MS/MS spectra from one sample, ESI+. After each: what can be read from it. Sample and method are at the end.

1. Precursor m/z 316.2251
80.9483 1
81.0700 2 C6H9+
90.0606 1
95.0858 2 C7H11+
145.1025 2
263.1294 2
267.1950 16
316.2252 100 C18H31NNaO2+ (precursor)
Assignment: A weak lead: FA 18:3;O amide, C18H31NO2, [M+Na]+. This ion alone may not settle the call. RT 10.1 min.

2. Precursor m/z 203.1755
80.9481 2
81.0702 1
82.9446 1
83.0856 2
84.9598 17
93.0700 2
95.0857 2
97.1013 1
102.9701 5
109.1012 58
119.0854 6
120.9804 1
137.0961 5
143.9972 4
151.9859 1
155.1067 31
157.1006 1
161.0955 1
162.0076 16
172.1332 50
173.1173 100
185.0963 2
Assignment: Tentative composition C10H23N2O2+. This ion alone may not settle the call. Some main peaks are unassigned, so the spectrum may be mixed. RT 4.2 min.

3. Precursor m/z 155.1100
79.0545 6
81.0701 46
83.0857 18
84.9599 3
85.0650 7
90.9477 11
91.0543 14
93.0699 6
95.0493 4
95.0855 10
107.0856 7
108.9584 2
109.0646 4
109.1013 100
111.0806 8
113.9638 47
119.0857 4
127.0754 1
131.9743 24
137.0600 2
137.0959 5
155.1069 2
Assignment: No formula scored well. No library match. RT 4.1 min.

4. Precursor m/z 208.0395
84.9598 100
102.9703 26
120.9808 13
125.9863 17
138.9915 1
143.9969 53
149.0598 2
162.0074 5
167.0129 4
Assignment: Probably not a sample metabolite as such: calcium adduct ion, CaC7H10N3O2+. RT 7.8 min.

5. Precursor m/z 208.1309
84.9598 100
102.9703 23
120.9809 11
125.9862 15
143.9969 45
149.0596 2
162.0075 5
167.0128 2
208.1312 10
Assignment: Ion formula C10H19NNaO2+; adduct and structure open. This ion alone may not settle the call. Some main peaks are unassigned, so the spectrum may be mixed. RT 5.2 min.

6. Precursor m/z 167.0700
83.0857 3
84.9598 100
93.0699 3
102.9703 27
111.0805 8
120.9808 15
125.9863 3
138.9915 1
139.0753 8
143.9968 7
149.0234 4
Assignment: Tentative composition C9H11O3+. May be an in-source fragment. Some main peaks are unassigned, so the spectrum may be mixed. RT 3.2 min.

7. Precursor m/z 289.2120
84.9596 1
90.9767 18
95.0853 1
109.1012 32 C8H13+
119.0855 4 C9H11+
137.0962 4
154.1217 1
155.1067 39 C9H15O2+
172.1332 90 C9H18NO2+
173.1173 100 C9H17O3+
199.1321 9 C11H19O3+
220.9350 5
224.8975 1
242.9075 4
244.1543 80 C12H22NO4+
245.1387 10
Assignment: Tentative composition C14H29N2O4+. RT 6.4 min.

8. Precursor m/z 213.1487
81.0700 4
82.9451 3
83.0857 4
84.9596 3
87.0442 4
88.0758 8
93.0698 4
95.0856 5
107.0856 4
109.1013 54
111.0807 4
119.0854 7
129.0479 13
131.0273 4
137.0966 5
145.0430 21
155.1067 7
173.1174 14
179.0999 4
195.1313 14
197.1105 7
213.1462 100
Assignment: Small ions: 173.1174 C9H17O3+, 155.1067 C9H15O2+, 137.0966 C9H13O+, 111.0807 C7H11O+, 109.1013 C8H13+, 107.0856 C8H11+, 95.0856 C7H11+, 93.0698 C7H9+, 87.0442 C4H7O2+, 83.0857 C6H11+, 81.0700 C6H9+. No formula scored well. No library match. RT 5.7 min.

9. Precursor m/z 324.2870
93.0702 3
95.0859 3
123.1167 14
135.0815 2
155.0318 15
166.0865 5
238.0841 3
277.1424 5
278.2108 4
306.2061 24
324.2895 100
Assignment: Small ions: 123.1167 C9H15+, 95.0859 C7H11+, 93.0702 C7H9+. No formula scored well. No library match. RT 9.7 min.

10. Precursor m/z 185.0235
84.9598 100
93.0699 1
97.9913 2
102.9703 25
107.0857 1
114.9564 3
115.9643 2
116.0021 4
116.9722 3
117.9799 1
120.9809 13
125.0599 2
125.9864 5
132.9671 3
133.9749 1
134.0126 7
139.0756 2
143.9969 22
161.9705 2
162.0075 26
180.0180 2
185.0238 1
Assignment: Probably not a sample metabolite as such: calcium adduct ion, CaC5H9N2O3+. RT 4.4 min.

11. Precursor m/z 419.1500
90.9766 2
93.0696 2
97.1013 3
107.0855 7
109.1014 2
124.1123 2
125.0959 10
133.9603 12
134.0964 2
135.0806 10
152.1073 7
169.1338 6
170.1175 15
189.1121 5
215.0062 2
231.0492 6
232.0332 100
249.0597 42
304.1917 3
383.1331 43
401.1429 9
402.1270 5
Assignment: Small ions: 170.1175 C9H16NO2+, 169.1338 C9H17N2O+, 152.1073 C9H14NO+, 135.0806 C9H11O+, 125.0959 C8H13O+, 107.0855 C8H11+. No formula scored well. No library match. RT 7.9 min.

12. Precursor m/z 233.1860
82.0265 1
86.0697 1
91.0547 1
93.0702 1
97.1012 7 C7H13+
107.0858 10 C8H11+
125.0961 13 C8H13O+
135.0804 9
142.1228 3
145.1014 2
152.1071 1
153.0909 10
158.9283 2
170.1177 100 C9H16NO2+
187.1121 2
197.1912 1
202.1439 18 C10H20NO3+
203.1280 9
204.9325 1
Assignment: Likely formula C11H21NO3 ([M+NH4]+, ion C11H25N2O3+). RT 5.6 min.
Ranked candidates for C11H21NO3 [M+NH4]+: ethyl 9-amino-9-oxononanoate, CCOC(=O)CCCCCCCC(N)=O: 0.11; none of these: 0.89

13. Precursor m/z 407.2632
193.1311 14 C9H18N2NaO+
194.1152 4 C9H17NNaO2+
236.1371 96 C10H19N3NaO2+
347.2308 15 C18H32N2NaO3+
407.2630 100 C19H36N4NaO4+ (precursor)
Assignment: Tentative composition C19H36N4NaO4+. Class: Carboxylic acids and derivatives. RT 5.6 min.

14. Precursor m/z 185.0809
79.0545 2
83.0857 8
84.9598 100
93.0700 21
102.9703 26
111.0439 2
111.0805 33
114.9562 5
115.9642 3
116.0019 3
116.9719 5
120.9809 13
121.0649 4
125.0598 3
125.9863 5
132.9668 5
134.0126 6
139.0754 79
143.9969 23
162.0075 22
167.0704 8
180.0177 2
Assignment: Tentative composition C9H13O4+. Some main peaks are unassigned, so the spectrum may be mixed. RT 3.3 min.

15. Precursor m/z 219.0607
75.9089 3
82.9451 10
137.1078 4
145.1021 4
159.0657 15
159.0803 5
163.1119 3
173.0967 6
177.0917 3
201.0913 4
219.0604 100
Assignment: No formula scored well. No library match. RT 4.4 min.

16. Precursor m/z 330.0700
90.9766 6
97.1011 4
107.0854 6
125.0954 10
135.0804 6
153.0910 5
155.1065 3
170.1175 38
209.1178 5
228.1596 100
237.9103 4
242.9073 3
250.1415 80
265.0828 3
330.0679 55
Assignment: Small ions: 107.0854 C8H11+. No formula scored well. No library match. RT 6.6 min.

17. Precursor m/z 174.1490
79.0542 27 C6H7+
81.0699 44 C6H9+
86.0600 14 C4H8NO+
93.0701 50 C7H9+
95.0853 15 C7H11+
97.0646 28 C6H9O+
97.1013 68 C7H13+
100.0393 10
100.0755 17 C5H10NO+
111.1166 13 C8H15+
114.0546 15
121.1013 69 C9H13+
128.0705 16
132.0653 31
132.0807 61
139.1117 100 C9H15O+
144.0803 11
145.0883 8
150.9406 10
151.0177 11
156.1380 16 C9H18NO+
174.1500 9 C9H20NO2+ (precursor)
Assignment: Likely formula C9H19NO2 ([M+H]+, ion C9H20NO2+). Class: Fatty Acyls. RT 5.7 min.

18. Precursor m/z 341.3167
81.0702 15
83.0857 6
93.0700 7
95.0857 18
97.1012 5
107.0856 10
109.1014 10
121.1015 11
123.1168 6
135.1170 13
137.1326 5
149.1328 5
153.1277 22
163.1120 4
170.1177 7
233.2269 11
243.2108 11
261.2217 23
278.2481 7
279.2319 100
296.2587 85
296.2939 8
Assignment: Losses from the precursor: C2H7N to 296.2587. Small ions: 170.1177 C9H16NO2+, 153.1277 C10H17O+, 149.1328 C11H17+, 137.1326 C10H17+, 135.1170 C10H15+, 123.1168 C9H15+, 121.1015 C9H13+, 109.1014 C8H13+, 107.0856 C8H11+, 95.0857 C7H11+, 93.0700 C7H9+, 83.0857 C6H11+, 81.0702 C6H9+. Candidate ion formulas, none certain: C20H41N2O2+ 0.25. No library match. RT 10.3 min.

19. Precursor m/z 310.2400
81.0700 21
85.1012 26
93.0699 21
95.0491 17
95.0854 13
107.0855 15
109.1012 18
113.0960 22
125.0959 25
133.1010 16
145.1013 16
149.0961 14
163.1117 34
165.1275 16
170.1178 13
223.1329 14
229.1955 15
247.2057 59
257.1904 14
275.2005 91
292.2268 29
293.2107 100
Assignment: Small ions: 109.1012 C8H13+, 107.0855 C8H11+, 95.0854 C7H11+, 95.0491 C6H7O+, 93.0699 C7H9+, 85.1012 C6H13+, 81.0700 C6H9+. No formula scored well. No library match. RT 9.7 min.

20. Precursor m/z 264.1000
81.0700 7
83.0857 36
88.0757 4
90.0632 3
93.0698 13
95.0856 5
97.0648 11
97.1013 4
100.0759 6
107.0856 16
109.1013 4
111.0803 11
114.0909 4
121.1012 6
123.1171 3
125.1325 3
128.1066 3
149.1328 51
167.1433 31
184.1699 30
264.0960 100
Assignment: Small ions: 125.1325 C9H17+, 123.1171 C9H15+, 121.1012 C9H13+, 111.0803 C7H11O+, 109.1013 C8H13+, 107.0856 C8H11+, 100.0759 C5H10NO+, 97.1013 C7H13+, 97.0648 C6H9O+, 95.0856 C7H11+, 93.0698 C7H9+, 88.0757 C4H10NO+, 83.0857 C6H11+, 81.0700 C6H9+. No formula scored well. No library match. RT 9.5 min.

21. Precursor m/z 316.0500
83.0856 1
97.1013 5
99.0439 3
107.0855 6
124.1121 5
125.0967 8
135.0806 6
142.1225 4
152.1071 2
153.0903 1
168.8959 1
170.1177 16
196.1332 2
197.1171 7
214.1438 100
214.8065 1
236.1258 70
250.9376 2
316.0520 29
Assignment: Small ions: 135.0806 C9H11O+, 125.0967 C8H13O+, 107.0855 C8H11+. No formula scored well. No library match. RT 6.5 min.

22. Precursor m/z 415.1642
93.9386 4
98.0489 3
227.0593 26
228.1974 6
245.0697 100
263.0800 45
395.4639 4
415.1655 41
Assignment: Candidate ion formulas, none certain: C16H33O8P2+ 0.14. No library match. RT 5.3 min.

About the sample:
Source given for the study: environmental samples
Acquired on: Q Exactive
Material: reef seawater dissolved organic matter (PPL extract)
Setting: coral reef, Moorea
Extract: solid-phase extraction (PPL)
Data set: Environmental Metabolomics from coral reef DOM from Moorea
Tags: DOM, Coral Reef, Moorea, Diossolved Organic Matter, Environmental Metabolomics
